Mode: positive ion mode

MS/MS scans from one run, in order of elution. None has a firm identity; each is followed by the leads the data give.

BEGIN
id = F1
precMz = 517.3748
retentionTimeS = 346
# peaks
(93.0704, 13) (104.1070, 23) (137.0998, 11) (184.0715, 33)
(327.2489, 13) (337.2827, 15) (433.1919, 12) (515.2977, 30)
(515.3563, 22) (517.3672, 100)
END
Fragments with one fitting formula: 104.1070 C5H14NO+. Often a marker: 104.1070 (choline); isomers are possible.

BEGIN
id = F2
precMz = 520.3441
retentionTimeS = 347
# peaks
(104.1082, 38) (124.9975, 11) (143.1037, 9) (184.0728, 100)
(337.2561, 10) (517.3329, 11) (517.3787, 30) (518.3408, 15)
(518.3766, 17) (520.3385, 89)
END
Unknown.

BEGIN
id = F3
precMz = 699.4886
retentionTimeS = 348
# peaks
(101.0593, 100) [C5H9O2+] (133.0920, 8) (213.1843, 9) [C13H25O2+] (217.1421, 22) [C11H21O4+]
(605.4214, 33) (606.4175, 11) (696.4344, 11) (697.3630, 12)
(697.4253, 11) (697.4483, 13)
END
Ion formula probably C35H71O13+. A better scan would help confirm this.

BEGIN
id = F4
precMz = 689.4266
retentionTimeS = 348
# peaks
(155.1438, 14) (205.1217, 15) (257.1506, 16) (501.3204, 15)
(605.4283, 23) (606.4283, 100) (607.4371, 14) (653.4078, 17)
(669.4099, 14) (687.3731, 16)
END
Ion formula probably C39H61O10+. A better scan would help confirm this.

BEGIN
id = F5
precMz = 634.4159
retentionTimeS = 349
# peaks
(142.0856, 22) [C7H12NO2+] (154.0870, 48) (424.3423, 12) [C25H46NO4+] (436.3445, 10) [C29H44N2O+•]
(454.3535, 100) [C26H48NO5+] (455.3574, 25) (472.3636, 30) (556.4397, 17)
(616.4038, 11) [C31H55N5NaO6+ (H2O lost)] (617.4144, 9)
END
Ion formula probably C31H57N5NaO7+. This ion alone may not settle the call.

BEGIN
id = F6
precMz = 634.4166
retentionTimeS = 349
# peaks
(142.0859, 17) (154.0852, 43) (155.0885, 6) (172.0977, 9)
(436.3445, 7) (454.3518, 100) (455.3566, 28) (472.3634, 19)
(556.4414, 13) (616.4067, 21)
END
Neutral losses: H2O to 616.4067, C6H10O5 to 472.3634, C6H12O6 to 454.3518. Fragments with one fitting formula: 142.0859 C7H12NO2+.

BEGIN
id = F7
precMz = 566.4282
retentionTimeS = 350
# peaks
(86.0963, 42) [C5H12N+] (199.1790, 62) (200.1815, 22) (227.1747, 100) [C12H23N2O2+]
(340.2580, 65) [C18H34N3O3+] (425.3454, 19) (453.3418, 72) [C24H45N4O4+] (454.3456, 20)
(538.4323, 24) [C29H56N5O4+ (CO lost)] (566.4257, 91) [C30H56N5O5+ precursor]
END
[M+H]+ of C30H55N5O5; a weak lead is Viscumamide, CCC(C)C1NC(=O)C(CC(C)C)NC(=O)C(C(C)CC)NC(=O)C(CC(C)C)NC(=O)C(CC(C)C)NC1=O or something close to it. Class: Carboxylic acids and derivatives.
Chance of each structure for C30H55N5O5 [M+H]+: CC(C)CC1NC(=O)C(CC(C)C)NC(=O)C(CC(C)C)NC(=O)C(CC(C)C)NC(=O)C(CC(C)C)NC1=O (0.19); Viscumamide, CCC(C)C1NC(=O)C(CC(C)C)NC(=O)C(C(C)CC)NC(=O)C(CC(C)C)NC(=O)C(CC(C)C)NC1=O (0.13); Clavatustide C, CCC(C)C1NC(=O)C(CC(C)C)NC(=O)C(CC(C)C)NC(=O)C(CC(C)C)NC(=O)C(C(C)CC)NC1=O (0.07); Cyclo-(L-Ile-Leu-Leu-Leu-Leu), CCC(C)C1NC(=O)C(CC(C)C)NC(=O)C(CC(C)C)NC(=O)C(CC(C)C)NC(=O)C(CC(C)C)NC1=O (0.07); other (0.54)

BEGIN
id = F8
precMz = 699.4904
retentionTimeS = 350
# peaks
(101.0588, 100) [C5H9O2+] (102.0619, 12) (139.1099, 11) (159.1023, 15)
(175.1319, 14) [C9H19O3+] (217.1387, 23) (227.1276, 13) [C12H19O4+] (363.1993, 29) [C17H31O8+]
(605.4268, 50) [C32H61O10+ (C3H10O3 lost)] (697.4374, 35)
END
Ion formula probably C35H71O13+. A better scan would help confirm this.
